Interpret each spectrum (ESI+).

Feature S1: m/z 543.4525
109.098[16]  189.163[37][C14H21+]  191.177[61]  192.181[16]  203.181[33][C15H23+]  217.194[34][C16H25+]  407.369[27][C30H47+]  409.382[13]  425.376[100]  426.377[45]
Annotation: Tentative composition C34H59N2O3+. Another ion of the same compound would help confirm this. tR 15.5 min.

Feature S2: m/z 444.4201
85.100[22][C6H13+]  109.100[27][C8H13+]  149.024[37]  149.133[23][C11H17+]  191.179[53][C14H23+]  219.211[34][C16H27+]  409.379[59][C30H49+]  427.393[100][C30H51O+]  428.396[27]  444.418[29][precursor]
Annotation: Ion C30H54NO+, likely [M+NH4]+ of C30H50O; structure open. A better scan would help confirm this. tR 15.8 min.

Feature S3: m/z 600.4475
161.060[7][C10H9O2+]  179.070[6][C10H11O3+]  207.065[15][C11H11O4+]  225.076[100][C11H13O5+]  226.079[12]  281.138[37][C15H21O5+]  282.140[6]  299.147[36][C15H23O6+]  411.272[30][C23H39O6+]  412.277[9]
Annotation: Tentative composition C33H62NO8+. tR 14.9 min.

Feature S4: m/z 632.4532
211.112[3]  225.126[4][C16H17O+]  253.121[4][C17H17O2+]  267.174[14][C19H23O+]  277.158[5][C20H21O+]  285.183[3]  295.169[28][C20H23O2+]  296.172[5]  313.180[100][C20H25O3+]  314.182[22]
Annotation: Tentative composition C37H62NO7+. tR 15.3 min.

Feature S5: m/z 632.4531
211.113[3]  225.128[4][C16H17O+]  253.123[4][C17H17O2+]  267.174[11][C19H23O+]  277.158[5][C20H21O+]  285.184[4][C19H25O2+]  295.169[28][C20H23O2+]  296.173[6]  313.180[100][C20H25O3+]  314.183[24]
Annotation: Tentative composition C37H62NO7+. tR 15.3 min.

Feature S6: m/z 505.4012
217.123[71][C14H17O2+]  245.116[64][C15H17O3+]  301.221[22]  329.246[63]  375.250[59][C23H35O4+]  426.377[92][C29H48NO+]  487.372[72]  488.370[26][C30H50NO4+]  489.414[100]  490.410[35]
Annotation: Tentative composition C30H53N2O4+. Another ion of the same compound would help confirm this. tR 15.6 min.

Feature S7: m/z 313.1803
107.083[4][C8H11+]  123.079[7][C8H11O+]  163.111[5][C11H15O+]  207.119[5][C16H15+]  211.111[5][C15H15O+]  225.127[6][C16H17O+]  253.120[4][C17H17O2+]  267.176[8][C19H23O+]  295.168[14][C20H23O2+]  313.179[100][precursor]
Annotation: Tentative composition C20H25O3+. A better scan would help confirm this. tR 14.9 min.

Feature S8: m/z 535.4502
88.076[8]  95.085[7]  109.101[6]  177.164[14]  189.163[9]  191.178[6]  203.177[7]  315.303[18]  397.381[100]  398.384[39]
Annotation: Small ions: 88.076 C4H10NO+. Ranked ion formulas (unconfirmed): C32H59N2O4+ 0.14. tR 15.7 min.

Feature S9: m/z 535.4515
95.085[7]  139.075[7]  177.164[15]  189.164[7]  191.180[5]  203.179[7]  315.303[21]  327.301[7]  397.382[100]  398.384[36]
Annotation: Ranked ion formulas (unconfirmed): C32H59N2O4+ 0.10. tR 15.8 min.

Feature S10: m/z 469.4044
149.131[15][C11H17+]  163.146[24]  189.163[19][C14H21+]  191.179[79][C14H23+]  203.180[17][C15H23+]  217.195[28][C16H25+]  219.209[51][C16H27+]  409.381[100][C30H49+]  410.385[37]  469.403[60][precursor]
Annotation: Ion C32H53O2+, likely [M+H]+ of C32H52O2; structure open. Likely class: Prenol lipids. tR 14.9 min.
Ranked candidates for C32H52O2 [M+H]+: 5% beta-amyrin acetate, CC(=O)OC1CCC2(C)C(CCC3(C)C2CC=C2C4CC(C)(C)CCC4(C)CCC23C)C1(C)C | 5% CC(=O)OC1CCC2(C)C(CCC3(C)C2CC=C2C4C(C)C(C)CCC4(C)CCC23C)C1(C)C | 90% other

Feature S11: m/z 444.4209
109.100[28][C8H13+]  137.132[24][C10H17+]  149.133[30][C11H17+]  163.147[26][C12H19+]  191.179[49][C14H23+]  219.210[48][C16H27+]  409.381[63][C30H49+]  427.392[100][C30H51O+]  428.394[40]  444.418[28][precursor]
Annotation: Tentative composition C30H54NO+. A better scan would help confirm this. tR 15.8 min.

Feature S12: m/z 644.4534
211.111[3]  225.127[5][C16H17O+]  253.121[4]  267.174[11][C19H23O+]  277.157[5][C20H21O+]  285.185[4][C19H25O2+]  295.168[30][C20H23O2+]  296.172[7]  313.179[100][C20H25O3+]  314.182[23]
Annotation: Ion C38H62NO7+, likely [M+NH4]+ of C38H58O7; structure open. A better scan would help confirm this. tR 14.7 min.

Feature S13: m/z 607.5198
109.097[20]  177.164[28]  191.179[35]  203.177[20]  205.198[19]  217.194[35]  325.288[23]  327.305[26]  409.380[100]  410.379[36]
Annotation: No confident match or formula. tR 16.1 min.

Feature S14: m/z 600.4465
179.069[7][C10H11O3+]  197.081[7][C10H13O4+]  207.065[4]  225.076[100][C11H13O5+]  226.079[13]  281.138[47][C15H21O5+]  282.142[9]  299.148[6][C15H23O6+]  411.272[31][C23H39O6+]  412.274[7]
Annotation: Tentative composition C33H62NO8+. tR 14.7 min.

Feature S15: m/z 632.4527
211.113[3]  225.127[4][C16H17O+]  253.122[4]  267.174[12][C19H23O+]  277.158[6][C20H21O+]  285.184[4][C19H25O2+]  295.169[29][C20H23O2+]  296.172[6]  313.180[100][C20H25O3+]  314.183[22]
Annotation: Tentative composition C37H62NO7+. tR 15.3 min.

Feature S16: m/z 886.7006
409.366[39][C26H49O3+]  410.367[10]  688.622[6][C44H82NO4+]  706.630[67][C44H84NO5+]  707.634[28]  724.642[100][C44H86NO6+]  725.646[49]  726.648[10]  850.670[7][C50H92NO9+]  886.697[31][precursor]
Annotation: A weak lead: HexCer 44:2;O5, C50H95NO11, [M+H]+. A better scan would help confirm this. tR 16.0 min.

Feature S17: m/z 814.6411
280.263[2]  298.276[2]  616.568[3]  634.574[12][C40H76NO4+]  635.574[4][C44H75O2+]  652.586[100][C40H78NO5+]  652.681[3]  653.587[44]  654.598[6][C40H80NO5+]  814.644[4][precursor]
Annotation: A weak lead: HexCer 40:2;O4, C46H87NO10, [M+H]+. tR 16.0 min.

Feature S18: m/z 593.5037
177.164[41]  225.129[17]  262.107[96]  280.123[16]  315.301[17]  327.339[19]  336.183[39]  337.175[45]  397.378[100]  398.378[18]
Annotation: Not annotated. tR 15.4 min.

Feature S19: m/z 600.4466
179.070[5][C10H11O3+]  197.081[7][C10H13O4+]  207.064[4]  225.076[100][C11H13O5+]  226.079[13]  281.137[9][C15H21O5+]  299.148[5][C15H23O6+]  337.199[5]  411.272[16][C23H39O6+]  467.333[8][C27H47O6+]
Annotation: Tentative composition C33H62NO8+. tR 14.8 min.

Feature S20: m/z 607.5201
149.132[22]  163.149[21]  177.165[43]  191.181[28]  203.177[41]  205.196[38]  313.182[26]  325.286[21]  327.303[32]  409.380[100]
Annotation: Small ions: 163.149 C12H19+. Ranked ion formulas (unconfirmed): C40H67N2O2+ 0.12. tR 16.0 min.

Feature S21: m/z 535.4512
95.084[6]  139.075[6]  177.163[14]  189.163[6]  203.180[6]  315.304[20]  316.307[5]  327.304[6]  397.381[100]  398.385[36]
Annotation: Ranked ion formulas (unconfirmed): C32H59N2O4+ 0.08. tR 15.9 min.

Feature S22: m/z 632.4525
209.131[3]  225.126[4]  267.174[11][C19H23O+]  277.157[7][C20H21O+]  285.183[3]  295.169[28][C20H23O2+]  296.171[6]  313.180[100][C20H25O3+]  314.183[19]  355.187[3]
Annotation: Tentative composition C37H62NO7+. tR 15.3 min.

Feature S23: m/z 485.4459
135.113[62]  137.132[46][C10H17+]  177.160[64]  203.178[51][C15H23+]  205.193[54][C15H25+]  217.195[49][C16H25+]  231.210[54][C17H27+]  409.375[100]  423.321[47]  425.364[46]
Annotation: Tentative composition C32H57N2O+. Another ion of the same compound would help confirm this. tR 15.9 min.

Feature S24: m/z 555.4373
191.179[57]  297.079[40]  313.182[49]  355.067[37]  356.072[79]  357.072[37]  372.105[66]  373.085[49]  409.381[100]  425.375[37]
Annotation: Neutral losses: C6H10O4 to 409.381. tR 15.1 min.

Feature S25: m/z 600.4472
179.070[5][C10H11O3+]  197.081[10][C10H13O4+]  207.064[5][C11H11O4+]  225.076[100][C11H13O5+]  226.079[13]  281.138[57][C15H21O5+]  282.140[9]  299.148[7][C15H23O6+]  411.272[24][C23H39O6+]  412.276[6]
Annotation: Tentative composition C33H62NO8+. tR 14.7 min.

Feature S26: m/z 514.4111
109.065[6][C7H9O+]  181.050[61][C9H9O4+]  182.052[5]  199.060[28][C9H11O5+]  255.123[100][C13H19O5+]  256.126[16]  311.184[3]  367.245[14]  368.251[3]  497.380[9][C29H53O6+]
Annotation: Ion C29H56NO6+, likely [M+NH4]+ of C29H52O6; structure open. tR 15.1 min.

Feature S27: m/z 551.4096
229.085[33][C14H13O3+]  239.237[18][C16H31O+]  253.123[12][C17H17O2+]  267.173[30][C19H23O+]  277.157[14][C20H21O+]  295.168[76][C20H23O2+]  296.171[16]  313.179[100][C20H25O3+]  314.182[26]  551.403[21][precursor]
Annotation: Tentative composition C36H55O4+. tR 15.0 min.

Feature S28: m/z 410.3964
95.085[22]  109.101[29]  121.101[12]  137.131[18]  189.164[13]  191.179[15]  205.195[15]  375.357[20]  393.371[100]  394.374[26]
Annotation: Neutral losses: NH3 to 393.371, H2O + NH3 to 375.357. Ranked ion formulas (unconfirmed): C26H52NO2+ 0.83. The first would be C26H51NO2 as [M+H]+. If C26H52NO2+: fragment formulas: 393.371 C26H49O2+, 205.195 C15H25+, 191.179 C14H23+, 189.164 C14H21+, 137.131 C10H17+, 121.101 C9H13+, 109.101 C8H13+, 95.085 C7H11+. tR 15.1 min.

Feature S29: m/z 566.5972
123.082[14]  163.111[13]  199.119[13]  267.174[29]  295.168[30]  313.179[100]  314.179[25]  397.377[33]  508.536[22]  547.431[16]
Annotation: Unknown. tR 16.1 min.

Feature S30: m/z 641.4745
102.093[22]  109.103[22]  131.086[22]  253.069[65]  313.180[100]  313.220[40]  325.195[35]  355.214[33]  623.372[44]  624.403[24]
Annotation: Tentative composition C40H65O6+. A better scan would help confirm this. Some main peaks are unassigned, so the spectrum may be mixed. tR 15.0 min.

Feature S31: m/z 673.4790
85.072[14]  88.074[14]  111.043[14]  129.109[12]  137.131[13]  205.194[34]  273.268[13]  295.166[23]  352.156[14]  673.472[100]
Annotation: Small ions: 88.074 C4H10NO+. tR 15.3 min.

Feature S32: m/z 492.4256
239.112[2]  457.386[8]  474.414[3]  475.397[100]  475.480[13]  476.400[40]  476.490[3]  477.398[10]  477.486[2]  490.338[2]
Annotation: Neutral losses: NH3 to 475.397. tR 15.9 min.

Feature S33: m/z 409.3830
95.085[20][C7H11+]  109.099[13][C8H13+]  135.116[11][C10H15+]  149.133[17][C11H17+]  163.145[14]  191.181[13][C14H23+]  203.179[21][C15H23+]  327.302[18][C24H39+]  393.368[26]  409.381[100][precursor]
Annotation: Composition C30H49+; not identified further. A better scan would help confirm this. tR 15.1 min.

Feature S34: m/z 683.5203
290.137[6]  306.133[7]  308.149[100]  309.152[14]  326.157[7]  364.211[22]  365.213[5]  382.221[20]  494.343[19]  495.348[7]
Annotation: No annotation. tR 15.0 min.

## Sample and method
Organism or sample type: Euphorbia weberbaueri
Acquired on: Maxis II q-TOF
Preparation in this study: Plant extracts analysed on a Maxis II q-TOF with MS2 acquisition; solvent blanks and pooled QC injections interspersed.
Study: Various plant parts
